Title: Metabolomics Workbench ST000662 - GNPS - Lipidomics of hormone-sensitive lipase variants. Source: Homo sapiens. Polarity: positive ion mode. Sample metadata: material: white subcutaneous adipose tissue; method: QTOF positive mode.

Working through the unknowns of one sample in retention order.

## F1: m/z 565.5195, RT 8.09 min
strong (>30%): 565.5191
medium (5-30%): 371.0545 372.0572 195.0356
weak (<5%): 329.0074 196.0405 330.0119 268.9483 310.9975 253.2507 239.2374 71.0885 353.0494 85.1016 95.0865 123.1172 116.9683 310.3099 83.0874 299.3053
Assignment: Fragments with one fitting formula: 123.1172 C9H15+, 95.0865 C7H11+, 85.1016 C6H13+. No confident formula. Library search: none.

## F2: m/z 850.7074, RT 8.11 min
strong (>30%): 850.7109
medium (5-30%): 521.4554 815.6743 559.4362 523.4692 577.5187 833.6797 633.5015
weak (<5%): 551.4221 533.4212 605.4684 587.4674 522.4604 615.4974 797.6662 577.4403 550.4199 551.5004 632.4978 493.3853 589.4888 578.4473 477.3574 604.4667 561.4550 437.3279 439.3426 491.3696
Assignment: Mass differences fit NH3 to 833.6797, H2O + NH3 to 815.6743. No confident formula. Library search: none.

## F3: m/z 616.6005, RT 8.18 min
strong (>30%): 616.6014 [precursor]
medium (5-30%): 250.2529 [C17H32N+] 558.1659 557.1622 598.5958 [C41H76NO+ (H2O lost)] 581.5441 264.2698 [C18H34N+] 268.2617
weak (<5%): 262.2531 [C18H32N+] 498.1574 236.2380 [C16H30N+] 497.1388 238.2510 499.1549 498.1442 328.2929 314.2759 581.3792 315.2807 614.6720 276.2667 599.5631 467.4106 251.2323 175.1385 311.2924 360.2324 135.1150
Assignment: Ion C41H78NO2+, likely [M+H-H2O]+ of C41H79NO3; structure open. Likely class: Sphingolipids. This scan alone may not settle the call. (p = 0.85)

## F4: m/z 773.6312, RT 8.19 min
strong (>30%): 773.6284 [precursor]
medium (5-30%): 517.3887 [C32H53O5+] 549.4896 [C35H65O4+] 491.3730 [C30H51O5+] 545.4199 [C34H57O5+] 519.4048 [C32H55O5+]
weak (<5%): 632.6367 577.5211 [C37H69O4+ (C11H16O3 lost)] 755.6300 493.3826 207.1380 [C13H19O2+] 184.0737 755.6657 515.3851 265.2507 614.6270 605.5539 521.4507 573.4883 516.3696 771.2087 523.4933
Assignment: Tentative composition C48H85O7+. Another ion of the same compound would help confirm this. (p = 0.83)

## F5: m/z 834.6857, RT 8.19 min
strong (>30%): 834.6808 [precursor]
medium (5-30%): 561.4148 [C34H57O6+] 535.4011 [C32H55O6+] 577.5198 [C37H69O4+] 799.6686 [C50H89NO6+•]
weak (<5%): 817.6582 [C50H89O8+ (NH3 lost)] 533.3860 [C32H53O6+] 493.3892 [C30H53O5+] 474.3722 361.2745 [C23H37O3+] 467.3761 [C28H51O5+] 603.5330 [C39H71O4+] 223.1329 [C13H19O3+] 517.3848 605.5517 [C39H73O4+] 537.4076 811.6364 543.4096 545.4530 [C35H61O4+] 816.6815 547.3932 536.3976 [C31H54NO6+] 579.5273 693.6201 534.3807 519.4456 591.5329 549.4910
Assignment: Tentative composition C50H92NO8+. Likely class: Glycerolipids. (p = 0.59)

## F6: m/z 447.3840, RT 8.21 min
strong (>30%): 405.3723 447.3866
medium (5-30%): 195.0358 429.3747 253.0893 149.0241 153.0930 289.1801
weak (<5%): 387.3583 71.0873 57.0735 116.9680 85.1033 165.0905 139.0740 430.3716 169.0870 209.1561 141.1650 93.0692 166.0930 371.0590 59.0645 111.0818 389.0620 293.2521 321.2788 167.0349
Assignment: Mass differences fit H2O to 429.3747, C2H2O to 405.3723. Candidate ion formulas, none certain: C29H51O3+, score 0.94. The first would be C29H50O3 as [M+H]+. Assuming C29H51O3+: fragments: 429.3747 C29H49O2+, 405.3723 C27H49O2+. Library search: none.

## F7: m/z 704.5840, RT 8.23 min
strong (>30%): 704.5840 [precursor]
medium (5-30%): 599.5044 [C39H67O4+ (C4H11NO2 lost)] 409.3317 [C25H45O4+] 407.3160 [C25H43O4+] 405.3001 [C25H41O4+] 687.5552 [C43H75O6+ (NH3 lost)]
weak (<5%): 383.3170 [C23H43O4+] 261.2212 [C18H29O+] 487.3770 [C31H51O4+] 515.4087 [C33H55O4+ (C10H23NO2 lost)] 517.4266 [C33H57O4+ (C10H21NO2 lost)] 433.3331 [C27H45O4+] 571.4698 [C37H63O4+ (C6H15NO2 lost)] 519.4400 [C33H59O4+ (C10H19NO2 lost)] 669.5452 [C43H73O5+ (H2O + NH3 lost)] 243.2103 [C18H27+] 263.2378 [C18H31O+] 317.2468 [C21H33O2+] 489.3907 [C31H53O4+] 543.4440 411.3474 339.2875 381.3029 435.3475 459.3473 525.4667 493.4234 149.1330
Assignment: Ion C43H78NO6+, likely [M+NH4]+ of C43H74O6; structure open. Likely class: Glycerolipids. (p = 0.95)

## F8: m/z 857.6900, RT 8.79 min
strong (>30%): 857.6835 [precursor]
medium (5-30%): 601.4448 [C35H62NaO6+] 549.4877 291.1961 [C18H27O3+] 629.4774 [C37H66NaO6+] 839.6698 [C51H92NaO7+ (H2O lost)] 575.4308 603.4622
weak (<5%): 840.6810 [C51H93NaO7+•] 769.5953 [C46H82NaO7+ (C5H12O lost)] 717.5651 719.5840 687.5501 [C41H76NaO6+ (C10H18O2 lost)] 604.4665 688.5592 854.9825 854.7263 365.2314 762.5095 461.3631 545.4535 563.5023 523.4755 577.5225 153.0912
Assignment: Tentative composition C51H94NaO8+.

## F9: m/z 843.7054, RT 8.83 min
strong (>30%): 843.7043 [precursor]
medium (5-30%): 587.4660 [C35H64NaO5+] 549.4877 615.4965 [C37H68NaO5+] 589.4811 825.6972 [C51H94NaO6+ (H2O lost)] 561.4512
weak (<5%): 277.2162 [C18H29O2+] 547.4722 563.4622 [C33H64NaO5+] 551.4962 550.4890 614.4863 [C37H67NaO5+•] 827.7037 548.4739 586.4551 841.0390 617.5105 573.4893 562.4534 703.5914 [C44H79O6+ (C7H17NaO lost)] 571.4705 [C35H64NaO4+] 560.4398 575.5004 743.6157 [C45H84NaO6+ (C6H12O lost)] 588.4683 719.5804
Assignment: Tentative composition C51H96NaO7+.

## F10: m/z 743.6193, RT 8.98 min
strong (>30%): 743.6185 [precursor]
medium (5-30%): 467.4079 [C29H55O4+] 439.3770 [C27H51O4+] 495.4407 [C31H59O4+] 725.6088 [C47H81O5+ (H2O lost)]
weak (<5%): 465.3938 [C29H53O4+] 487.3789 [C31H51O4+] 411.3446 [C25H47O4+] 261.2212 [C18H29O+] 599.5049 [C39H67O4+ (C8H16O2 lost)] 515.4103 [C33H55O4+] 571.4730 [C37H63O4+ (C10H20O2 lost)] 183.1731 211.2046 [C14H27O+] 543.4380 [C35H59O4+] 545.4565 [C35H61O4+ (C12H22O2 lost)] 573.4863 [C37H65O4+ (C10H18O2 lost)] 461.3627 [C29H49O4+] 517.4291 [C33H57O4+] 155.1422 [C10H19O+] 523.4695 [C33H63O4+] 317.2472 [C21H33O2+] 243.2147 473.3261 [C29H45O5+] 489.3944 [C31H53O4+] 239.2380 [C16H31O+] 459.3773 469.4019 [C32H53O2+]
Assignment: Tentative composition C47H83O6+. Likely class: Glycerolipids. (p = 0.77)

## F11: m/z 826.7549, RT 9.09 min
strong (>30%): 537.4852 [C34H65O4+] 535.4712 549.4863 809.7211 [C50H97O7+ (NH3 lost)] 523.4722 [C33H63O4+]
medium (5-30%): 563.4999 791.7083 [C50H95O6+ (H2O + NH3 lost)] 509.4565 [C32H61O4+] 553.4727 521.4551 552.4690 567.4890 581.5018 551.5002 [C35H67O4+] 809.6255 538.4885 566.4866 580.5007 539.4941 565.5129 511.4638 741.5998 577.5202 510.4631 550.4921
weak (<5%): 598.4888 553.4384 539.4601
Assignment: Tentative composition C50H100NO7+.

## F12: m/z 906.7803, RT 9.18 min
strong (>30%): 906.7736 [precursor] 577.5184 [C37H69O4+] 633.5085 [C39H69O6+] 605.4771 [C37H65O6+] 615.4980 871.7392 [C55H99O7+ (H2O + NH3 lost)]
medium (5-30%): 855.7437 589.4818 [C37H65O5+] 579.5333 [C37H71O4+] 889.7489 [C55H101O8+ (NH3 lost)] 853.7275 [C55H97O6+ (2 H2O + NH3 lost)] 293.2105 [C18H29O3+] 599.5020 888.7656 [C55H102NO7+ (H2O lost)] 573.4868 [C37H65O4+] 277.2155 [C18H29O2+]
weak (<5%): 895.7322 837.7322 575.5026 [C37H67O4+] 261.2211 [C18H29O+] 747.6125 [C46H83O7+ (C9H21NO lost)] 607.4845 313.2726 [C19H37O3+] 603.5322 [C39H71O4+] 493.3883 [C30H53O5+] 578.5211 601.5152 [C39H69O4+] 731.6180 [C46H83O6+ (C9H21NO2 lost)]
Assignment: Tentative composition C55H104NO8+. (p = 0.76)

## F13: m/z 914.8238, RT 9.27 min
strong (>30%): 615.4986 [C39H67O5+] 617.5137 [C39H69O5+] 601.5191 [C39H69O4+] 897.7547 599.5047 [C39H67O4+]
medium (5-30%): 603.5339 [C39H71O4+] 619.5309 [C39H71O5+] 279.2327 [C18H31O2+] 879.7434
weak (<5%): 911.8785 591.4985 641.5137 261.2223 896.7432 613.4828 263.2377 575.5034
Assignment: Tentative composition C58H108NO6+. (p = 0.60)

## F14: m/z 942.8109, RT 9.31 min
strong (>30%): 907.7726 [C59H103O6+ (H2O + NH3 lost)] 603.5326 [C39H71O4+] 925.7759
medium (5-30%): 625.5180 [C41H69O4+] 627.5284 643.5257 [C41H71O5+] 645.5394 601.5140 577.5166 [C37H69O4+] 651.5344 629.5435 619.5204 924.7707 628.5357 617.5042 618.5154
weak (<5%): 626.5209 599.5005 [C39H67O4+] 575.4995 644.5313 889.7621 [C59H101O5+ (2 H2O + NH3 lost)] 653.5463 [C43H73O4+] 621.5404 660.5234 642.5134 669.5341 668.5333 339.2900
Assignment: Ion C59H108NO7+, likely [M+NH4]+ of C59H104O7; structure open. (p = 0.71)

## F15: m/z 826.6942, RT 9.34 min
strong (>30%): 826.6943 [precursor]
medium (5-30%): 809.6666 [C52H89O6+ (NH3 lost)] 597.4875 [C39H65O4+] 505.4259 [C32H57O4+] 517.4234 [C33H57O4+] 519.4395 [C33H59O4+] 599.5041 [C39H67O4+] 531.4429 [C34H59O4+] 479.4102 [C30H55O4+]
weak (<5%): 571.4720 [C37H63O4+] 808.7547 546.5260 [C36H68NO2+] 543.4372 529.4274 [C34H57O4+] 533.4585 [C34H61O4+] 625.5195 [C41H69O4+] 544.5089 [C36H66NO2+] 545.4565 [C35H61O4+] 507.4409 [C32H59O4+] 595.4705 [C39H63O4+] 522.5239 [C34H68NO2+] 583.4722 [C38H63O4+] 261.2213 [C18H29O+] 555.4446 [C36H59O4+] 541.4237 [C35H57O4+] 567.4395 [C37H59O4+] 623.5068 [C41H67O4+] 639.5318 [C42H71O4+ (C10H21NO2 lost)]
Assignment: Tentative composition C52H92NO6+. Likely class: Glycerolipids. (p = 0.76)
